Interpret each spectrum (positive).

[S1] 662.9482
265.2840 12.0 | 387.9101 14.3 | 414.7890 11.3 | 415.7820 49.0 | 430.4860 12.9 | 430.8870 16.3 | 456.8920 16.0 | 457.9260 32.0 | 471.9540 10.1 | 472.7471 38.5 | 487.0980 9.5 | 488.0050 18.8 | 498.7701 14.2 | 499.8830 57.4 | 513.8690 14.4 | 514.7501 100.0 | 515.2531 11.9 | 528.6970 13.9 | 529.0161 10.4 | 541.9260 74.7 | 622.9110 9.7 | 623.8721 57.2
Likely inorganic or metal-containing ion. Eluted at 2279 s.

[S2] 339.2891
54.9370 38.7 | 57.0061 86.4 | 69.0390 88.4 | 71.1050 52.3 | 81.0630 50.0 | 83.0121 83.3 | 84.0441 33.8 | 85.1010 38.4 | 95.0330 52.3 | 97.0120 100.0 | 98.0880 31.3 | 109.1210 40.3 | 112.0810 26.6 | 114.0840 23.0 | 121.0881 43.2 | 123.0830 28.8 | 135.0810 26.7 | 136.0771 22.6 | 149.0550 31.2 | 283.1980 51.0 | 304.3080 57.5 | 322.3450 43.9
No annotation. Eluted at 2279 s.

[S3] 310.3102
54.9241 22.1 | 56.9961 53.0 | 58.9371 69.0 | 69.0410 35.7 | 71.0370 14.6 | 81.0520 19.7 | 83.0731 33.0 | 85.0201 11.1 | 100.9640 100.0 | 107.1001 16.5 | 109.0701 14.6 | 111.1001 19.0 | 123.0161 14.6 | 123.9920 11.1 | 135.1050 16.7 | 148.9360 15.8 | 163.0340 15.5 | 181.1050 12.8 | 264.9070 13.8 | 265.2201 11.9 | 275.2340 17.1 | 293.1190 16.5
No confident match or formula. Eluted at 2280 s.

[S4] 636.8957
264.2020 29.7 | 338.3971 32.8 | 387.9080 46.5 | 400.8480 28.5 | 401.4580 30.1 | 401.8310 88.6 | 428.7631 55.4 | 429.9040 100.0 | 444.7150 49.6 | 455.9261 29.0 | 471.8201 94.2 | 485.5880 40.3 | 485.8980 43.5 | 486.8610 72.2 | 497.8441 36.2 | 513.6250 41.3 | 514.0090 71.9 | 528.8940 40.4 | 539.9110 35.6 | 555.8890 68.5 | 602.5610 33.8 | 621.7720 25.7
Likely inorganic or metal-containing ion. Eluted at 2280 s.

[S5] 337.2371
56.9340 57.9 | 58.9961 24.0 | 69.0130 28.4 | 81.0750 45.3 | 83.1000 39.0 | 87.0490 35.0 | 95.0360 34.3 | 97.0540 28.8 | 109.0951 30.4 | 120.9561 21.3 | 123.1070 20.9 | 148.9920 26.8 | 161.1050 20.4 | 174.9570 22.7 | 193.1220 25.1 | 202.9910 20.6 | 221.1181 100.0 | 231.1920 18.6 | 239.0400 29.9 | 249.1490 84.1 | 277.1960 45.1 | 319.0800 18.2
Best ion formula, uncertain: C20H33O4+. Some main peaks are unassigned, so the spectrum may be mixed. Eluted at 2280 s.

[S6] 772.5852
86.0740 4.3 | 149.0310 5.8 | 167.1270 3.2 | 184.0600 100.0 <C8H10NO4+> | 221.0210 12.6 <C7H10O6P+> | 225.0090 9.7 | 239.0510 13.4 | 295.0420 6.9 | 298.9261 6.2 | 369.1970 4.0 | 508.0170 3.4
Best ion formula, uncertain: C43H83NO8P+. Class: Glycerophospholipids. Eluted at 2280 s.

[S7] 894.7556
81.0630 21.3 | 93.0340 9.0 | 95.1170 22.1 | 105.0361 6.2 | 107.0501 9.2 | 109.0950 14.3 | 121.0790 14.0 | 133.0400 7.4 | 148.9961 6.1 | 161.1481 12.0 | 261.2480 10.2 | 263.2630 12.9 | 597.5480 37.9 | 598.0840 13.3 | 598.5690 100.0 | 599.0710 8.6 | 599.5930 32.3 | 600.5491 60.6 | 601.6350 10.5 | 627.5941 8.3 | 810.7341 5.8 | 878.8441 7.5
Composition C57H100NO6+; not identified further. Eluted at 2281 s.

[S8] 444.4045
57.0381 6.9 | 121.1261 4.9 | 139.1051 13.6 | 185.0871 26.2 | 203.1270 100.0 <C10H19O4+>
Best ion formula, uncertain: C26H54NO4+. Eluted at 2281 s.
Ranked candidates for C26H50O4 [M+NH4]+: 8% dioctan-2-yl decanedioate, CCCCCCC(C)OC(=O)CCCCCCCCC(=O)OC(C)CCCCCC | 3% Dioctyl sebacate, CCCCCCCCOC(=O)CCCCCCCCC(=O)OCCCCCCCC | 3% 10-O-octan-2-yl 1-O-octyl decanedioate, CCCCCCCCOC(=O)CCCCCCCCC(=O)OC(C)CCCCCC | 86% none of these

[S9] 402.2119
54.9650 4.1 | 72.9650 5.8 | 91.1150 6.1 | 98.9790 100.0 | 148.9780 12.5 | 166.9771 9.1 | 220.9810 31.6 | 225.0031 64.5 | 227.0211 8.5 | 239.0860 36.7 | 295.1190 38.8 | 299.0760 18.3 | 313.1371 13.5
Likely siloxane background ion. This scan alone may not settle the call. Eluted at 2281 s.

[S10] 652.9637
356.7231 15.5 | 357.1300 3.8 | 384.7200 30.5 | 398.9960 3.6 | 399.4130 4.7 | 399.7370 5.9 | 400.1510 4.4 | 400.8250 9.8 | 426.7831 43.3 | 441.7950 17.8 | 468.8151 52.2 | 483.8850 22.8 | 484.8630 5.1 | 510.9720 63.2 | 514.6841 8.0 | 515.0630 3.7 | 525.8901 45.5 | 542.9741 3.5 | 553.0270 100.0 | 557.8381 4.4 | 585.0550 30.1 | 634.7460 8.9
Likely inorganic or metal-containing ion. Eluted at 2282 s.

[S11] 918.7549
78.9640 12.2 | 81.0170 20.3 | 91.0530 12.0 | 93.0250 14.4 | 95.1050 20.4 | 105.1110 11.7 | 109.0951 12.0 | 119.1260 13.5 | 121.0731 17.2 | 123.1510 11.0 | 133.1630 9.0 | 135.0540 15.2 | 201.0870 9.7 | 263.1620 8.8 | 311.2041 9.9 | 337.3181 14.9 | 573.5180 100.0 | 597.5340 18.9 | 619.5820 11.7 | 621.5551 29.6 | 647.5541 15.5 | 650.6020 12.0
Best ion formula, uncertain: C59H100NO6+. Some main peaks are unassigned, so the spectrum may be mixed. Eluted at 2282 s.

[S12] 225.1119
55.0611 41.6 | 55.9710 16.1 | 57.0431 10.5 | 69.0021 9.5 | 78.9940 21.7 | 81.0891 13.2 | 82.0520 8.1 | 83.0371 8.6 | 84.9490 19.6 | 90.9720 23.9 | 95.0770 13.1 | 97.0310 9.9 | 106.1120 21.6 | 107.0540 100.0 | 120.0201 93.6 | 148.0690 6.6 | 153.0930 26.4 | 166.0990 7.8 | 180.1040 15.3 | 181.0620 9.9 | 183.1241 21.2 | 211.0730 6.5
Composition C12H17O4+; not identified further. This scan alone may not settle the call. Some main peaks are unassigned, so the spectrum may be mixed. Eluted at 2282 s.

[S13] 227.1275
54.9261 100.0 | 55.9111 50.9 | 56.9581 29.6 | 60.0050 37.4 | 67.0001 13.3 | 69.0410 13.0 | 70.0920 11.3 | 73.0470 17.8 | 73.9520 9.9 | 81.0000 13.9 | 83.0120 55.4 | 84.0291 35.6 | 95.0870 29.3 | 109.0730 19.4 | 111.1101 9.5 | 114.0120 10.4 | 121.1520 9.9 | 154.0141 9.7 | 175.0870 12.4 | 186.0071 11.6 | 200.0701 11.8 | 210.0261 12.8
Best ion formula, uncertain: C12H19O4+. This scan alone may not settle the call. Some main peaks are unassigned, so the spectrum may be mixed. Eluted at 2282 s.

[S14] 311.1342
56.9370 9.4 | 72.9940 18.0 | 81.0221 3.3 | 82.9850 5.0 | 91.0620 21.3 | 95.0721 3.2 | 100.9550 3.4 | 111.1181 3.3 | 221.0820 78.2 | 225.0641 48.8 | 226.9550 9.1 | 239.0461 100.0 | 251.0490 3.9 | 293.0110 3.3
Likely siloxane background ion. This scan alone may not settle the call. Eluted at 2282 s.

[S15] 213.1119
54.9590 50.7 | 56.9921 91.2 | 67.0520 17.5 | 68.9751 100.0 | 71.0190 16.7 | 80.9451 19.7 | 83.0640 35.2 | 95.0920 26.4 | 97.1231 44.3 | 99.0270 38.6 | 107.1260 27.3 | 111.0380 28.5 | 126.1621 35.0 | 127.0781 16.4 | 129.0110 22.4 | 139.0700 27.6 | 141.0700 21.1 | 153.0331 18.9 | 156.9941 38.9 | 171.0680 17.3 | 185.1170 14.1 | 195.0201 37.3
Neutral losses: CO to 185.1170. Eluted at 2282 s.

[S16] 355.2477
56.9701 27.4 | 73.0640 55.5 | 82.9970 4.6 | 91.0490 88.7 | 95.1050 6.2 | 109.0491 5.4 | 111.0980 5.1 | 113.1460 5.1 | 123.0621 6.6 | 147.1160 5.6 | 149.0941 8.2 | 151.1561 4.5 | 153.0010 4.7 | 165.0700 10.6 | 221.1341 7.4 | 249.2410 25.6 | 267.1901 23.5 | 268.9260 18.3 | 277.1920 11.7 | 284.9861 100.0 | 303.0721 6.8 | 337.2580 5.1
Best ion formula, uncertain: C20H35O5+. This ion alone may not settle the call. Some main peaks are unassigned, so the spectrum may be mixed. Eluted at 2282 s.

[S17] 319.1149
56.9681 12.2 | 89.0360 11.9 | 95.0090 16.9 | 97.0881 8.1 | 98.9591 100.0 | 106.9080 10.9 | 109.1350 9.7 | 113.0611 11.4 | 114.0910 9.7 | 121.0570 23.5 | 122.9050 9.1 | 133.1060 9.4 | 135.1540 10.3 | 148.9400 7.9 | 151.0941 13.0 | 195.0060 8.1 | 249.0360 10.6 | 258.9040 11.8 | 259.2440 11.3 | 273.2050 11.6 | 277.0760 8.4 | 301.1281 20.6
Best ion formula, uncertain: C15H20NaO6+. Some main peaks are unassigned, so the spectrum may be mixed. Eluted at 2282 s.

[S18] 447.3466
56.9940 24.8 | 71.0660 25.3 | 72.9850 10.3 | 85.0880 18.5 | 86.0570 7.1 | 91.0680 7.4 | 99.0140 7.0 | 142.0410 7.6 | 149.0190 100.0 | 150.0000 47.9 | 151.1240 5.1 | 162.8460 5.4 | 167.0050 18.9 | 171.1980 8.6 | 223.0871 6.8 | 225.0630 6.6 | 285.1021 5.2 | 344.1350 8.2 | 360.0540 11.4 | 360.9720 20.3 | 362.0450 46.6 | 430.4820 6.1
Best ion formula, uncertain: C28H47O4+. Some main peaks are unassigned, so the spectrum may be mixed. Eluted at 2282 s.

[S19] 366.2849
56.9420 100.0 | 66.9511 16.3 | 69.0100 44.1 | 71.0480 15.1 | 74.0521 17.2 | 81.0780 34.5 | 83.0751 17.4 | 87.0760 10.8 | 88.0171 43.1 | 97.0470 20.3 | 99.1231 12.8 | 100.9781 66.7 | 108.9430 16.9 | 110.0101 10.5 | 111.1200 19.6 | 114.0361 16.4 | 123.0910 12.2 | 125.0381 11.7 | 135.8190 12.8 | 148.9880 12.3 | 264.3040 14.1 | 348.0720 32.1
Unknown. Eluted at 2282 s.

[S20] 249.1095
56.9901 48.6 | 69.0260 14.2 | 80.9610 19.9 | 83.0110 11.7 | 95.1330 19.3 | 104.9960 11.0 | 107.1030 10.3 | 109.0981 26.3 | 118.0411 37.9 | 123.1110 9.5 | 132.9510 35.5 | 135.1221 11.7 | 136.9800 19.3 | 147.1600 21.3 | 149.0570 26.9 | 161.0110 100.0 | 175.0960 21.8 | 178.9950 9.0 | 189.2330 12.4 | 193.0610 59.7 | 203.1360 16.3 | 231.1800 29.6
Best ion formula, uncertain: C12H18NaO4+. This ion alone may not settle the call. Some main peaks are unassigned, so the spectrum may be mixed. Eluted at 2282 s.

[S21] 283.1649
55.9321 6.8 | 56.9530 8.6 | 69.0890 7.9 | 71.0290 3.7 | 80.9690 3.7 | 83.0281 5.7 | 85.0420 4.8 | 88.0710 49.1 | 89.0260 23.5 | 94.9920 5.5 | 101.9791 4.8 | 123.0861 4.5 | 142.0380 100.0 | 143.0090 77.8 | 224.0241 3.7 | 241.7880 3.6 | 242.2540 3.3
Best ion formula, uncertain: C14H23N2O4+. This scan alone may not settle the call. Eluted at 2282 s.

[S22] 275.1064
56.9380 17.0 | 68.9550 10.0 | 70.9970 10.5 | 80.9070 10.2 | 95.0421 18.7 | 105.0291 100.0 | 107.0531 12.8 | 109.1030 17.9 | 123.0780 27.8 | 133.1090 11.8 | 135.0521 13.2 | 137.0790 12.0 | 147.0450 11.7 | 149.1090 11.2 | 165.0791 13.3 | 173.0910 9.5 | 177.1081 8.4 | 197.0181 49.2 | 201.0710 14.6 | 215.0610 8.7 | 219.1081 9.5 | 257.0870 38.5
Neutral losses: C6H12O6 to 95.0421. Eluted at 2282 s.

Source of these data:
Sample origin: Homo sapiens
Instrument: Orbitrap Eclipse
Run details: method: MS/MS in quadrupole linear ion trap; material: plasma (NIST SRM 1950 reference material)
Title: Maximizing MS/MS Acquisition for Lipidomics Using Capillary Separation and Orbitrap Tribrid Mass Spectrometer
